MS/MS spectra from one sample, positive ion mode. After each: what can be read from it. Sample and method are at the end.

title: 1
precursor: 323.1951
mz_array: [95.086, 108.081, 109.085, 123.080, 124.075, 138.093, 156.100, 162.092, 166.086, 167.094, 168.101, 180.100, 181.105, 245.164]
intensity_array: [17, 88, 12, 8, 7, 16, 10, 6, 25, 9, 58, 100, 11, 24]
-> Best ion formula, uncertain: C17H27N2O4+. This ion alone may not settle the call. RT 4.2 min.
Annotated peaks: 245.164: C15H21N2O+ (loss of C2H6O3); 180.100: C10H14NO2+; 168.101: C9H14NO2+; 166.086: C9H12NO2+; 162.092: C10H12NO+; 156.100: C8H14NO2+; 138.093: C8H12NO+; 124.075: C7H10NO+; 108.081: C7H10N+; 95.086: C7H11+

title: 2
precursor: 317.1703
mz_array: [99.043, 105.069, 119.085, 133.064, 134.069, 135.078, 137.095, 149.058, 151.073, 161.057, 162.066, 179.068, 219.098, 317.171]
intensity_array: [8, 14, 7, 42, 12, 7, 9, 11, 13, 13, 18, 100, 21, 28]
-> Likely formula C19H24O4 ([M+H]+, ion C19H25O4+). RT 6.0 min.
Annotated peaks: 317.171: precursor; 219.098: C13H15O3+ (loss of C6H10O); 179.068: C10H11O3+; 161.057: C10H9O2+; 151.073: C9H11O2+; 149.058: C9H9O2+; 137.095: C9H13O+; 135.078: C9H11O+; 133.064: C9H9O+; 119.085: C9H11+; 105.069: C8H9+; 99.043: C5H7O2+

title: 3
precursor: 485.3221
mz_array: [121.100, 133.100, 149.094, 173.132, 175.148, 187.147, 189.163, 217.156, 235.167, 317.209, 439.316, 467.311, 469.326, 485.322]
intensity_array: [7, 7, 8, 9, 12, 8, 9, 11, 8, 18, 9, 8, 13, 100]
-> Likely formula C30H44O5 ([M+H]+, ion C30H45O5+). Likely class: Prenol lipids. RT 6.3 min.
Ranked candidates for C30H44O5 [M+H]+: CC1(C(=O)O)CCC2(C)CCC3(C)C(=CC(=O)C4C5(C)CCC(=O)OC(C)(C)C5CCC43C)C2C1 8%; CC1(C(=O)O)CCC2(C)CCC3(C)C(=CC(=O)C4C5(C)C(O)C6OC6C(C)(C)C5CCC43C)C2C1 7%; CC1(C(=O)O)CCC2(C)CCC3(C)C(=CC(=O)C4C5(C)CCC(=O)C(C)(CO)C5CCC43C)C2C1 (in silico) 4%; CC1(C(=O)O)CCC2(C)CCC3(C)C(=CC(=O)C4C5(C)CCCC(C)(C(=O)O)C5CCC43C)C2C1 3%; something else 78%
Annotated peaks: 485.322: precursor; 467.311: C30H43O4+ (loss of H2O); 439.316: C29H43O3+ (loss of CH2O2); 317.209: C20H29O3+; 235.167: C15H23O2+; 217.156: C15H21O+; 189.163: C14H21+; 187.147: C14H19+; 175.148: C13H19+; 173.132: C13H17+; 149.094: C10H13O+; 133.100: C10H13+; 121.100: C9H13+

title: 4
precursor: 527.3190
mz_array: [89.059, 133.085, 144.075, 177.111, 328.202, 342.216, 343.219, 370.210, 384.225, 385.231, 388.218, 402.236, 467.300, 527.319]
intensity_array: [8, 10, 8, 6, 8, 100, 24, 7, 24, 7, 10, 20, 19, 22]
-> Best ion formula, uncertain: C29H43N4O5+. A better scan would help confirm this. RT 5.5 min.
Annotated peaks: 467.300: C27H39N4O3+ (loss of C2H4O2); 402.236: C22H32N3O4+; 388.218: C21H30N3O4+; 384.225: C22H30N3O3+; 370.210: C21H28N3O3+; 342.216: C20H28N3O2+; 328.202: C19H26N3O2+; 144.075: C5H10N3O2+

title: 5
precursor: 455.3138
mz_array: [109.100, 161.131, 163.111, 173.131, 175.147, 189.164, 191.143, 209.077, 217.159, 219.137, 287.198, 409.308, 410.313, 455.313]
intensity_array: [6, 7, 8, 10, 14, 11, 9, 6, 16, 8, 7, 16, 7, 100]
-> Likely formula C29H42O4 ([M+H]+, ion C29H43O4+). RT 7.4 min.
Annotated peaks: 455.313: precursor; 409.308: C28H41O2+ (loss of CH2O2); 287.198: C19H27O2+; 219.137: C14H19O2+; 217.159: C15H21O+; 191.143: C13H19O+; 189.164: C14H21+; 175.147: C13H19+; 173.131: C13H17+; 163.111: C11H15O+; 161.131: C12H17+; 109.100: C8H13+

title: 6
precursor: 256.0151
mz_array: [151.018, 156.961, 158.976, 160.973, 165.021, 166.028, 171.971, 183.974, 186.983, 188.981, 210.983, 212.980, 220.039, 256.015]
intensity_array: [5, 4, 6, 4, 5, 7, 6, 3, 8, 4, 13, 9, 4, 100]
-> lamotrigine, Nc1nnc(-c2cccc(Cl)c2Cl)c(N)n1; C9H7Cl2N5, [M+H]+. No standard was run. Likely class: Benzene and substituted derivatives. RT 3.4 min.
Ranked candidates for C9H7Cl2N5 [M+H]+: lamotrigine, Nc1nnc(-c2cccc(Cl)c2Cl)c(N)n1 98%; something else 2%
Annotated peaks: 256.015: precursor; 220.039: C9H7ClN5+ (loss of HCl); 186.983: C7H5Cl2N2+ (loss of C2H3N3); 171.971: C7H4Cl2N+ (loss of C2H4N4); 165.021: C8H6ClN2+ (loss of CH2ClN3)

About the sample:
Source: Homo sapiens
Mass spectrometer: maXis
Extract: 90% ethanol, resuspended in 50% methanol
Method: C18 RP-UHPLC, positive ESI, Bruker maXis Impact HD
Material: feces (swab extract)
Project: feeding study
